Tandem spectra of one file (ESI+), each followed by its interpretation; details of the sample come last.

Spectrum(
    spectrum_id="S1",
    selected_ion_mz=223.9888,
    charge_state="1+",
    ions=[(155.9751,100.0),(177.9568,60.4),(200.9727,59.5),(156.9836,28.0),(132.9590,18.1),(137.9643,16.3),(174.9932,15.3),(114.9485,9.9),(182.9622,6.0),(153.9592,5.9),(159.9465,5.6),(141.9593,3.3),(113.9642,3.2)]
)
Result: Reads as inorganic or metal-containing ion. Confidence 0.80. RT 8.2 min.

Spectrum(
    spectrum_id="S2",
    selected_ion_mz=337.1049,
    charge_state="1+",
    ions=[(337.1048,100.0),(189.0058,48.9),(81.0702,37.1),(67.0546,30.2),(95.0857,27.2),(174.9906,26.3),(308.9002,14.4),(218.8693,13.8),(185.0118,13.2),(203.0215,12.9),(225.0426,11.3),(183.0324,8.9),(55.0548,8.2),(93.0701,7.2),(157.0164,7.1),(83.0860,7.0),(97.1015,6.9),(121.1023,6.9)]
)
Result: Tentative composition C18H18NaO5+. This scan alone may not settle the call. RT 8.2 min.

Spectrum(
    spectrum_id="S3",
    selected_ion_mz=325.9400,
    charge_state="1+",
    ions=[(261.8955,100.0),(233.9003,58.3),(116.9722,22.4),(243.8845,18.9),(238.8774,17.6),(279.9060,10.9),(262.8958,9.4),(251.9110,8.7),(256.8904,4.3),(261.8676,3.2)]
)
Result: Reads as inorganic or metal-containing ion. Confidence 0.80. RT 8.2 min.

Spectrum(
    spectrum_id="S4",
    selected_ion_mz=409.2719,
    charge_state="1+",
    ions=[(169.0263,100.0,"C4H10O5P+"),(112.9999,73.2,"CH6O4P+"),(97.1013,12.9,"C7H13+"),(83.0857,10.3,"C6H11+"),(69.0703,9.9,"C5H9+"),(57.0340,9.1,"C3H5O+"),(57.0704,8.2,"C4H9+"),(111.1170,6.2,"C8H15+"),(71.0859,6.0,"C5H11+"),(95.0857,5.5,"C7H11+"),(81.0701,4.6,"C6H9+"),(55.0548,4.1,"C4H7+"),(85.1015,4.0,"C6H13+")]
)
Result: Likely formula C20H41O6P ([M+H]+, ion C20H42O6P+). Confidence 0.90. RT 8.3 min.
Candidates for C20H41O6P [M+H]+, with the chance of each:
- CCCCCCCCCCCCCCCC1OCC(COP(=O)(O)OC)O1 (in silico) 0.19
- none of these 0.81

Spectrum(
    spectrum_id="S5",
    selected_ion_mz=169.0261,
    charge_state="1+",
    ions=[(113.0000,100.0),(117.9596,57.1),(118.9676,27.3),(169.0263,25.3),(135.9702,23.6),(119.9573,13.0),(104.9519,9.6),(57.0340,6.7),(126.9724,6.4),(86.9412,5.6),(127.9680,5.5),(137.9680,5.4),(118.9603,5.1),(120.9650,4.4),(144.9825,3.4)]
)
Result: The ion is C4H10O5P+. This scan alone may not settle the call. RT 8.3 min.

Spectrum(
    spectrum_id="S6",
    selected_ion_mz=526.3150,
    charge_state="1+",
    ions=[(341.3055,100.0,"C21H41O3+ (C3H8NO6P lost)"),(88.0394,65.3,"C3H6NO2+"),(104.1070,40.5,"C5H14NO+"),(184.0736,39.0,"C5H15NO4P+"),(86.0965,16.7,"C5H12N+"),(155.0110,14.2,"C3H8O5P+"),(57.0703,12.4,"C4H9+"),(106.0498,12.0,"C3H8NO3+"),(71.0859,9.5,"C5H11+"),(446.2447,7.7),(86.0102,7.6),(301.3280,7.5),(516.1670,6.8),(60.0450,6.5,"C2H6NO+"),(90.0635,6.5),(59.0497,5.5,"C3H7O+")]
)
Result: Tentatively the lipid LPS 18:0 (C24H48NO9P, [M+H]+). Confidence 0.88. RT 8.3 min.

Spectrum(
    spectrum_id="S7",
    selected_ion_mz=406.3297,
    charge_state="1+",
    ions=[(169.0264,100.0),(406.3298,63.8,"precursor"),(360.3245,59.8,"C22H43NNaO+ (CH2O2 lost)"),(113.0001,54.1),(126.0552,32.3,"C6H8NO2+"),(380.7053,7.6),(86.0966,7.0,"C5H12N+"),(184.0741,6.9),(57.0704,5.0,"C4H9+")]
)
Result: Tentative composition C23H45NNaO3+. This scan alone may not settle the call. Confidence 0.73. RT 8.3 min.

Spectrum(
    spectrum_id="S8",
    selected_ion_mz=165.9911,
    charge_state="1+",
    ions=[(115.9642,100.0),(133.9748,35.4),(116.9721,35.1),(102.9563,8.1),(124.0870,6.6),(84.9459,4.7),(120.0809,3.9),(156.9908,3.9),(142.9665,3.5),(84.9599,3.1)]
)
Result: Reads as inorganic or metal-containing ion. Confidence 0.80. RT 8.3 min.

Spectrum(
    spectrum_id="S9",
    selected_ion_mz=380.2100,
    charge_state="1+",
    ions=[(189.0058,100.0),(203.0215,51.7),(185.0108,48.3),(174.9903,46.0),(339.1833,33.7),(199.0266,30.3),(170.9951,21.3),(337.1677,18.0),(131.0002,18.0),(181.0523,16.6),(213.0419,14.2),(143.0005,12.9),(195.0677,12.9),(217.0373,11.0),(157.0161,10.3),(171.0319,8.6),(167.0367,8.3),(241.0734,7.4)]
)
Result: Reads as metal adduct ion. Confidence 0.87. RT 8.3 min.

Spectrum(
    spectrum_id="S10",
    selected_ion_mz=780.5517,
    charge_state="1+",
    ions=[(146.9819,100.0,"C2H5NaO4P+"),(184.0737,90.3),(86.0966,59.5,"C5H12N+"),(597.4861,17.5),(71.0860,13.2,"C5H11+"),(81.0702,12.4,"C6H9+"),(57.0704,11.8,"C4H9+"),(67.0547,10.1,"C5H7+"),(85.1012,5.5,"C6H13+"),(575.5040,5.1),(69.0702,4.5,"C5H9+"),(109.1011,4.2,"C8H13+"),(83.0858,3.6),(71.0734,3.5),(95.0853,3.4),(564.0677,3.2)]
)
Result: Tentative composition C42H80NNaO8P+. Likely class: Glycerophospholipids. Confidence 0.88. RT 8.3 min.

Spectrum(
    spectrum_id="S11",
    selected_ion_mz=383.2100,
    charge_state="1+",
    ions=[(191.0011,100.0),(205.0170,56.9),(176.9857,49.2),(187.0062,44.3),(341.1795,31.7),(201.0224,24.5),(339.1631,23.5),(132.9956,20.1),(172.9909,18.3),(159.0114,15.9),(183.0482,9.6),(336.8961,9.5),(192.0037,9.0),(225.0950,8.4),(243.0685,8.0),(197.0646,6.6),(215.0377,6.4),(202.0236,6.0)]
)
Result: Tentative formulas, best first: C17H35O7S+, score 0.63. If right, neutral C17H34O7S, [M+H]+. If C17H35O7S+: fragments: 205.0170 C7H9O5S+, 201.0224 C8H9O4S+, 191.0011 C6H7O5S+, 187.0062 C7H7O4S+, 183.0482 C9H11O2S+, 176.9857 C5H5O5S+, 172.9909 C6H5O4S+, 159.0114 C6H7O3S+, 132.9956 C4H5O3S+. RT 8.4 min.

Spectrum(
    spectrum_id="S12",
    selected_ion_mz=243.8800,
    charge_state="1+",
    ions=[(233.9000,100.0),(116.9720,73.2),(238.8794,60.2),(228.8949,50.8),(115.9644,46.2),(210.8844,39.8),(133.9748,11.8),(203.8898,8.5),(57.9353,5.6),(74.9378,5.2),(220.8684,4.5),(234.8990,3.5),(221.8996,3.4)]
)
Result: Reads as inorganic or metal-containing ion. Confidence 0.80. RT 8.4 min.

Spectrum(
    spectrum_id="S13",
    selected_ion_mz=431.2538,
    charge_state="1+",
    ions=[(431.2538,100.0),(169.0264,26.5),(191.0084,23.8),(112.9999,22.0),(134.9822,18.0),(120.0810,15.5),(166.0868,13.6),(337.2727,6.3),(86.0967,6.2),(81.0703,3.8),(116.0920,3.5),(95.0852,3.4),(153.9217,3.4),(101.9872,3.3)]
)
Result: Tentative composition C24H35N2O5+. This scan alone may not settle the call. RT 8.4 min.

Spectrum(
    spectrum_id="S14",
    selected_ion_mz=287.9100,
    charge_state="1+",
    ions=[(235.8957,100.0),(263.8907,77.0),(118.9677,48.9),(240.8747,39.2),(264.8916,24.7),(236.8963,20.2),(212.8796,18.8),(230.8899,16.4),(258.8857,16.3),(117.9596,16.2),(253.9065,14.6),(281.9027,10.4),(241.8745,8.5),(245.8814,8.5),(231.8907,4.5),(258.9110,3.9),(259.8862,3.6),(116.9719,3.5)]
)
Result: Reads as inorganic or metal-containing ion. Confidence 0.80. RT 8.4 min.

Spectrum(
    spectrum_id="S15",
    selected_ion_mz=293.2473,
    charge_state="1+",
    ions=[(81.0701,100.0,"C6H9+"),(95.0856,88.8,"C7H11+ (C12H22O2 lost)"),(67.0546,66.9,"C5H7+"),(109.1013,60.7,"C8H13+ (C11H20O2 lost)"),(123.1169,42.9,"C9H15+ (C10H18O2 lost)"),(293.2480,34.8,"precursor"),(137.1329,18.1,"C10H17+ (C9H16O2 lost)"),(69.0703,13.1,"C5H9+"),(121.1014,12.8,"C9H13+ (C10H20O2 lost)"),(261.2210,11.5,"C18H29O+ (CH4O lost)"),(149.1326,8.8,"C11H17+ (C8H16O2 lost)"),(107.0855,8.8,"C8H11+ (C11H22O2 lost)"),(243.2109,7.9,"C18H27+ (CH6O2 lost)"),(135.1168,7.7,"C10H15+ (C9H18O2 lost)"),(93.0701,7.6,"C7H9+"),(55.0548,7.1,"C4H7+"),(83.0858,6.7,"C6H11+"),(173.1326,6.5)]
)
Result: Tentatively the lipid FA 18:3 methyl ester (C19H32O2, [M+H]+). Confidence 0.59. RT 8.4 min.

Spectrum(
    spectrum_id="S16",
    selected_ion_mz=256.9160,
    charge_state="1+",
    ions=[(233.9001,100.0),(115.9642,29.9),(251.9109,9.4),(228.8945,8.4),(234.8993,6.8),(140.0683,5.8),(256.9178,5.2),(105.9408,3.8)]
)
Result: Reads as inorganic or metal-containing ion. Confidence 0.80. RT 8.5 min.

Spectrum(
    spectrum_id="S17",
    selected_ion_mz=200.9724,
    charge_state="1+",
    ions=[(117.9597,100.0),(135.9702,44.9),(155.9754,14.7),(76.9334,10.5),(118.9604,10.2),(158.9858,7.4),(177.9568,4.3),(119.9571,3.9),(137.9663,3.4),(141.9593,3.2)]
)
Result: Reads as inorganic or metal-containing ion. Confidence 0.80. RT 8.5 min.

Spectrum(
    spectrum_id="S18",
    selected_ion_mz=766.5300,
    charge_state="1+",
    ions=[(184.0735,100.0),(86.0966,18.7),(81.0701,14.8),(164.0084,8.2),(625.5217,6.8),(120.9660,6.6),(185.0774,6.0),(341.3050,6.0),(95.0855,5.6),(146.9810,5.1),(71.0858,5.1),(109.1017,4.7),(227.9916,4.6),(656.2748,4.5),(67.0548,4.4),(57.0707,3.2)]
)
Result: Tentatively the lipid PE 38:6 (C43H74NO8P, [M+H]+). The selected precursor is its M+2 isotope peak. Confidence 0.50. RT 8.5 min.

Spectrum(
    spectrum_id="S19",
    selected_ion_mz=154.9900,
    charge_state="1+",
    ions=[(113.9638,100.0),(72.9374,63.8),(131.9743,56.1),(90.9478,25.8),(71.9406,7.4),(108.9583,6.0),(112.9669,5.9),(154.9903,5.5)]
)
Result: Reads as inorganic or metal-containing ion. Confidence 0.80. RT 8.5 min.

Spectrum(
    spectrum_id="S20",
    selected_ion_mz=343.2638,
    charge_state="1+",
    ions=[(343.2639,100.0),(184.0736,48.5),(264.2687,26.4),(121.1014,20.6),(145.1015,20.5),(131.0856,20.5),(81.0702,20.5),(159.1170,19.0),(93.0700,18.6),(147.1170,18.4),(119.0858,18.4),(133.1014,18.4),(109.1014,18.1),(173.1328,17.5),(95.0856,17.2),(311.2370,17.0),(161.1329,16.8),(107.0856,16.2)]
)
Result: Precursor loses CH4O to 311.2370. Fragments with one fitting formula: 173.1328 C13H17+, 161.1329 C12H17+, 159.1170 C12H15+, 147.1170 C11H15+, 145.1015 C11H13+, 133.1014 C10H13+, 131.0856 C10H11+, 121.1014 C9H13+, 119.0858 C9H11+, 109.1014 C8H13+, 107.0856 C8H11+, 95.0856 C7H11+, 93.0700 C7H9+, 81.0702 C6H9+. RT 8.6 min.

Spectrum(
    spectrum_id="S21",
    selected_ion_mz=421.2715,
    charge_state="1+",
    ions=[(183.0419,100.0,"C5H12O5P+"),(155.0105,77.4,"C3H8O5P+"),(98.9842,34.7,"H4O4P+"),(184.0733,7.3),(169.0264,5.1,"C4H10O5P+"),(57.0705,4.9,"C4H9+"),(371.9613,4.7),(167.1849,3.8),(234.9177,3.6),(134.8513,3.3),(92.0615,3.2),(75.0076,3.1)]
)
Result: Tentative composition C21H42O6P+. Confidence 0.58. RT 8.6 min.

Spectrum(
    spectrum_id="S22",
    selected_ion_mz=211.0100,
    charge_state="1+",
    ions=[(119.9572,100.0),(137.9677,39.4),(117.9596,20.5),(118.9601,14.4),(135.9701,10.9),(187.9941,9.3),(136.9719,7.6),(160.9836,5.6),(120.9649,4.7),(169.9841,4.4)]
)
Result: Reads as inorganic or metal-containing ion. Confidence 0.80. RT 8.6 min.

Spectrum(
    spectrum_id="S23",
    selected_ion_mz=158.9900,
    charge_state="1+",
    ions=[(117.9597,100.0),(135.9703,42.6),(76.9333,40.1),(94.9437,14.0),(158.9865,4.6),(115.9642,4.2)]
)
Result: Reads as inorganic or metal-containing ion. Confidence 0.80. RT 8.6 min.

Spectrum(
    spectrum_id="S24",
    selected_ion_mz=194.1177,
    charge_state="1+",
    ions=[(194.1175,100.0,"precursor"),(135.0441,59.2,"C8H7O2+ (C3H9N lost)"),(112.9668,16.3),(58.0657,15.6,"C3H8N+ (C8H8O2 lost)"),(111.9685,14.5),(130.9774,8.6),(129.9793,7.7),(71.9405,4.7),(70.9421,2.0)]
)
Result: Likely formula C11H16NO2 ([M]+, ion C11H16NO2+). Confidence 0.73. RT 8.6 min.
Candidates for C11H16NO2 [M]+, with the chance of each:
- (4-carboxyphenyl)methyl-trimethylazanium, C[N+](C)(C)Cc1ccc(C(=O)O)cc1 0.50
- none of these 0.50

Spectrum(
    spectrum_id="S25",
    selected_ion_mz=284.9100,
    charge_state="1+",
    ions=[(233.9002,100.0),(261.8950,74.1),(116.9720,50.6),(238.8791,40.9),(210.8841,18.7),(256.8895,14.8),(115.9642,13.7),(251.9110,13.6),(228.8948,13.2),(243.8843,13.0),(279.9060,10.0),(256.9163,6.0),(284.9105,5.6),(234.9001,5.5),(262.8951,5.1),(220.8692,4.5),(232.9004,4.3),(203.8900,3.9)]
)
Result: Reads as inorganic or metal-containing ion. Confidence 0.80. RT 8.6 min.

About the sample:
Organism: Mus musculus
MS platform: Q Exactive
Method: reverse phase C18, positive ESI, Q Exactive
Extract: methanol-water (1:1)
Dataset: ABX 3D Mouse Plates 1-16
Tags: 3DMouse
